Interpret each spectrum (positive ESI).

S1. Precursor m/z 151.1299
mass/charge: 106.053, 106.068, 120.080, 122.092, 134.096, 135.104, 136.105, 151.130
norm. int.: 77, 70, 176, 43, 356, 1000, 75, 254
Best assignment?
Unknown. RT = 1008 s

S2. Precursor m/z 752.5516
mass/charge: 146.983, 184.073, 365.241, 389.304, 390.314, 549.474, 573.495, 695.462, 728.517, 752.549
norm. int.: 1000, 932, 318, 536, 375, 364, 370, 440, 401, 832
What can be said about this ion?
Neutral losses: C8H13NO5 to 549.474. RT = 1011 s

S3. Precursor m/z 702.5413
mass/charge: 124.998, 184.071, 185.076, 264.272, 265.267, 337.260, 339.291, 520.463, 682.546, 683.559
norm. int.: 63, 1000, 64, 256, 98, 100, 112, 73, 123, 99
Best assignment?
Tentative composition C39H77NO7P+. Class: Glycerophospholipids. RT = 1011 s.
Peaks:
m/z 339.291 C24H37N+•
m/z 124.998 C2H6O4P+

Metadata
Sample origin: Homo sapiens
Acquired on: maXis
Clinical group: cystic fibrosis
Method: LC-MS/MS, maXis
Material: lung tissue
Extract: ethyl acetate:methanol:water 2:2:1
Title: Cystic Fibrosis Lung Tissue
Keywords: cystic fibrosis lung tissue human
